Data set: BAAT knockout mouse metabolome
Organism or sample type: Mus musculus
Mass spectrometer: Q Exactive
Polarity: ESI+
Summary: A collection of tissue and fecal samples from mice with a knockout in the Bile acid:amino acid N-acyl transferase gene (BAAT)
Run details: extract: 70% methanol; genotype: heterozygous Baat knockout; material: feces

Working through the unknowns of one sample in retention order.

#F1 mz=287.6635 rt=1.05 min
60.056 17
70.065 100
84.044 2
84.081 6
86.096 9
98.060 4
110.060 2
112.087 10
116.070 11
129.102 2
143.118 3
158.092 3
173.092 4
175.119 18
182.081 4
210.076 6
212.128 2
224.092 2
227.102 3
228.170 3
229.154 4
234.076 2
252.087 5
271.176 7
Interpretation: By mass alone: 86.096 C5H12N+, 84.081 C5H10N+, 70.065 C4H8N+. Commonly read as 70.065 (proline immonium), though other structures fit.

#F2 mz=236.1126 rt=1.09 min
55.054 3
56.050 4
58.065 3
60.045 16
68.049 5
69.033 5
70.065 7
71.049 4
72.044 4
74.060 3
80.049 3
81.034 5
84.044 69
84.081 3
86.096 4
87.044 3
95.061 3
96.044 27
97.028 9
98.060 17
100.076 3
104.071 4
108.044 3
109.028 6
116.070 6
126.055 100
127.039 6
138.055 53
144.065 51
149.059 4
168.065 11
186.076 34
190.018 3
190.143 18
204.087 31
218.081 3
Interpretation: [M+H]+ of C9H17NO6; probably Methyl 2-acetamido-2-deoxy-glucopyranoside, COC1OC(CO)C(O)C(O)C1NC(C)=O or a near isomer.
Possible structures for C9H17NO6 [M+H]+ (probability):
Methyl 2-acetamido-2-deoxy-glucopyranoside, COC1OC(CO)C(O)C(O)C1NC(C)=O, p=29%
COC1OC(CO)C(O)C(NC(C)=O)C1O, p=4%
COC1OC(C(O)CO)C(O)C1NC(C)=O, p=3%
something else, p=64%
Fragment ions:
204.087 C8H14NO5+
186.076 C8H12NO4+
168.065 C8H10NO3+
144.065 C6H10NO3+
138.055 C7H8NO2+
127.039 C6H7O3+
126.055 C6H8NO2+
116.070 C5H10NO2+
109.028 C6H5O2+
98.060 C5H8NO+
97.028 C5H5O2+
96.044 C5H6NO+
86.096 C5H12N+
84.044 C4H6NO+
81.034 C5H5O+
71.049 C4H7O+
70.065 C4H8N+
69.033 C4H5O+
68.049 C4H6N+
60.045 C2H6NO+

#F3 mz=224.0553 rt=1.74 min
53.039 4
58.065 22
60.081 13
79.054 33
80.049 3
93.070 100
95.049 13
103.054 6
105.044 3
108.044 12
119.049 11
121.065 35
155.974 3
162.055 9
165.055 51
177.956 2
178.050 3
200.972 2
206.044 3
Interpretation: Ion formula probably C10H10NO5+. The call may need more than this one scan.
Fragment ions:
165.055 C9H9O3+
162.055 C9H8NO2+
121.065 C8H9O+
119.049 C8H7O+
108.044 C6H6NO+
103.054 C8H7+
95.049 C6H7O+
93.070 C7H9+
79.054 C6H7+

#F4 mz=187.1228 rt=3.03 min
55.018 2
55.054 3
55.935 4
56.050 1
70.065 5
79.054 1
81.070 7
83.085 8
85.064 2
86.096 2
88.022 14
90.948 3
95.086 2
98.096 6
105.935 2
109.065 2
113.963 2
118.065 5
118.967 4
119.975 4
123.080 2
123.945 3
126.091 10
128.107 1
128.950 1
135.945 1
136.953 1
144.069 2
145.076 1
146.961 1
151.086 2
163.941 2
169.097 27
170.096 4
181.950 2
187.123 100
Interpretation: Ion formula probably C12H15N2+.

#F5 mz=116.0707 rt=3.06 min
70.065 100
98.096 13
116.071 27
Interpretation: [M+H]+ of C5H9NO2; probably Proline, O=C(O)C1CCCN1 or a near isomer. Class: Carboxylic acids and derivatives.
Possible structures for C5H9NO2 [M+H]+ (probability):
Proline, O=C(O)C1CCCN1, p=33%
something else, p=67%
Fragment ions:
116.071 C5H10NO2+ (precursor)
70.065 C4H8N+

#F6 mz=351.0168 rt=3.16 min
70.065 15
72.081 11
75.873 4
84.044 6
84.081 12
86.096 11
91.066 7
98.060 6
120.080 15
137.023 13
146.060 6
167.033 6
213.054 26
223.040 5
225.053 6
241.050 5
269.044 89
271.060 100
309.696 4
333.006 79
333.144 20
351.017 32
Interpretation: Mass differences fit H2O to 333.006, SO3 to 271.060. By mass alone: 120.080 C8H10N+, 98.060 C5H8NO+, 86.096 C5H12N+, 84.081 C5H10N+, 84.044 C4H6NO+, 72.081 C4H10N+, 70.065 C4H8N+. Commonly read as 70.065 (proline immonium), though other structures fit.

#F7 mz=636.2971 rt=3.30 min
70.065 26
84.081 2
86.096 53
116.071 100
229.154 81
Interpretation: By mass alone: 116.071 C5H10NO2+, 86.096 C5H12N+, 70.065 C4H8N+. Commonly read as 86.096 (leucine or isoleucine immonium), 70.065 (proline immonium), though other structures fit. Tentative formulas, best first: C27H46N3O14+, score 0.11.

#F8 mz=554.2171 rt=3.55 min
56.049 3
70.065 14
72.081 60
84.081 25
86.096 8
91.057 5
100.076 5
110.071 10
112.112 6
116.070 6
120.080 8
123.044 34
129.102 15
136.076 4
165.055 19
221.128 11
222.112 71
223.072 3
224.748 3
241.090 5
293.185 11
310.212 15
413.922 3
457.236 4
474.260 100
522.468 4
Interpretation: Ion C25H36N3O9S+, likely [M+H]+ of C25H35N3O9S; structure open.
Fragment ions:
474.260 C25H36N3O6+
310.212 C16H28N3O3+
293.185 C16H25N2O3+
222.112 C12H16NO3+
221.128 C12H17N2O2+
165.055 C9H9O3+
129.102 C6H13N2O+
123.044 C7H7O2+
120.080 C8H10N+
116.070 C5H10NO2+
112.112 C7H14N+
110.071 C5H8N3+
100.076 C5H10NO+
91.057 C4H11S+
86.096 C5H12N+
84.081 C5H10N+
72.081 C4H10N+
70.065 C4H8N+

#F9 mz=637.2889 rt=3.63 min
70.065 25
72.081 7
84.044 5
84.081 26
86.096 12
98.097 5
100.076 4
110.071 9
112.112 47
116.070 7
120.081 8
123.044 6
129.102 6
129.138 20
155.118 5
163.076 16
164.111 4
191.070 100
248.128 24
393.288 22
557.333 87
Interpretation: Mass differences fit SO3 to 557.333. By mass alone: 155.118 C8H15N2O+, 129.138 C7H17N2+, 129.102 C6H13N2O+, 123.044 C7H7O2+, 120.081 C8H10N+, 116.070 C5H10NO2+, 112.112 C7H14N+, 110.071 C5H8N3+, 98.097 C6H12N+, 86.096 C5H12N+, 84.081 C5H10N+, 72.081 C4H10N+, 70.065 C4H8N+. Commonly read as 84.081 (lysine or pipecolate immonium), 70.065 (proline immonium), though other structures fit.

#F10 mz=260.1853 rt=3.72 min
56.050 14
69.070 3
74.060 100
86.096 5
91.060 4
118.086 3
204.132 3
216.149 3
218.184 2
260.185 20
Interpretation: Ion formula probably C13H26NO4+.
Fragment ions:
260.185 C13H26NO4+ (precursor)
86.096 C5H12N+
74.060 C3H8NO+
56.050 C3H6N+

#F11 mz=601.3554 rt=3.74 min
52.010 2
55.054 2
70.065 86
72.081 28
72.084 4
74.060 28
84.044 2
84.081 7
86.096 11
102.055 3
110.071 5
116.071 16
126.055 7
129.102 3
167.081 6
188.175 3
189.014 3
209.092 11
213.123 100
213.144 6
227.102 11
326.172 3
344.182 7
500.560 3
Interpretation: Ion formula probably C27H49N6O9+.
Fragment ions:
344.182 C15H26N3O6+
227.102 C10H15N2O4+
213.123 C10H17N2O3+
209.092 C10H13N2O3+
167.081 C8H11N2O2+
126.055 C6H8NO2+
116.071 C5H10NO2+
110.071 C5H8N3+
86.096 C5H12N+
84.081 C5H10N+
74.060 C3H8NO+
72.081 C4H10N+
70.065 C4H8N+

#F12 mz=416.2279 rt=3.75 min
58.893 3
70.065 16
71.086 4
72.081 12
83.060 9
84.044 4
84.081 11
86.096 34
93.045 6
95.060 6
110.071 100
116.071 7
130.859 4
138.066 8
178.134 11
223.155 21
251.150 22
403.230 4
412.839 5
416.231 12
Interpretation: [M+H]+ of C21H29N5O4; a weak lead is CC(C)CC(NC(=O)C(N)Cc1cnc[nH]1)C(=O)NC(Cc1ccccc1)C(=O)O or something close to it. Class: Polypeptides.
Possible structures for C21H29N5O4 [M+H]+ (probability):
CC(C)CC(NC(=O)C(N)Cc1cnc[nH]1)C(=O)NC(Cc1ccccc1)C(=O)O, p=13%
CC(C)CC(N)C(=O)NC(Cc1cnc[nH]1)C(=O)NC(Cc1ccccc1)C(=O)O, p=9%
CCC(C)C(NC(=O)C(N)Cc1cnc[nH]1)C(=O)NC(Cc1ccccc1)C(=O)O, p=6%
something else, p=72%
Fragment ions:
416.231 C21H30N5O4+ (precursor)
251.150 C12H19N4O2+
223.155 C11H19N4O+
178.134 C10H16N3+
138.066 C6H8N3O+
116.071 C5H10NO2+
110.071 C5H8N3+
95.060 C5H7N2+
93.045 C5H5N2+
86.096 C5H12N+
84.081 C5H10N+
84.044 C4H6NO+
83.060 C4H7N2+
72.081 C4H10N+
71.086 C5H11+
70.065 C4H8N+

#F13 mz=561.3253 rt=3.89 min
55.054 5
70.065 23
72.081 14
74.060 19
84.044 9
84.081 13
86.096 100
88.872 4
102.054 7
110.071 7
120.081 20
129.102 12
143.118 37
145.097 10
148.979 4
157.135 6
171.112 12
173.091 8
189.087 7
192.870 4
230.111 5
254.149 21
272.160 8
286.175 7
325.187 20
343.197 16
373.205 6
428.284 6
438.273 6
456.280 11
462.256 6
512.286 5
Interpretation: By mass alone: 145.097 C6H13N2O2+, 143.118 C7H15N2O+, 129.102 C6H13N2O+, 120.081 C8H10N+, 110.071 C5H8N3+, 102.054 C4H8NO2+, 86.096 C5H12N+, 84.081 C5H10N+, 84.044 C4H6NO+, 74.060 C3H8NO+, 72.081 C4H10N+, 70.065 C4H8N+. Commonly read as 120.081 (phenylalanine immonium), 86.096 (leucine or isoleucine immonium), 70.065 (proline immonium), though other structures fit.

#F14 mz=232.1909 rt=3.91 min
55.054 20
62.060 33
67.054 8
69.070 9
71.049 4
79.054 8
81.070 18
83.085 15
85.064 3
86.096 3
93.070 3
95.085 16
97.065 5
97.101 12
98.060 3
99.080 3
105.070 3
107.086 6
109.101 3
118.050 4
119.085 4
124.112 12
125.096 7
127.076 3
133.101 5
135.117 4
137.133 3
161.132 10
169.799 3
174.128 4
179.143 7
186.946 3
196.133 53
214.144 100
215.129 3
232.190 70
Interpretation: Ion formula probably C12H26NO3+.

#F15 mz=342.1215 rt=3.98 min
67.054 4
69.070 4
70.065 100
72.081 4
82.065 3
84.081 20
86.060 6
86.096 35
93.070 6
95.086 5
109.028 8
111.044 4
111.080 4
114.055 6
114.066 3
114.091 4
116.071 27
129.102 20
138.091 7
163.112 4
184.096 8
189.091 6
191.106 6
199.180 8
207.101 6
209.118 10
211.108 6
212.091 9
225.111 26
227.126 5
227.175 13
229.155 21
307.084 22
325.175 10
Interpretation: Ion formula probably C16H21KN3O3+. Another ion of the same compound would help confirm this.
Fragment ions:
307.084 C16H16KN2O2+
225.111 C10H15N3O3+•
209.118 C12H17O3+
207.101 C12H15O3+
191.106 C12H15O2+
189.091 C12H13O2+
184.096 C9H14NO3+
138.091 C8H12NO+
129.102 C6H13N2O+
116.071 C5H10NO2+
114.055 C5H8NO2+
111.080 C7H11O+
109.028 C6H5O2+
95.086 C7H11+
93.070 C7H9+
86.096 C5H12N+
86.060 C4H8NO+
84.081 C5H10N+
70.065 C4H8N+

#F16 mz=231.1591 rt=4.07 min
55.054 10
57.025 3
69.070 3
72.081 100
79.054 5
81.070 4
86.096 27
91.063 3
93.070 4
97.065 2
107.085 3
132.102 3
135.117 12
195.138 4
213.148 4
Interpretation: By mass alone: 86.096 C5H12N+, 72.081 C4H10N+, 55.054 C4H7+. Commonly read as 86.096 (leucine or isoleucine immonium), though other structures fit.
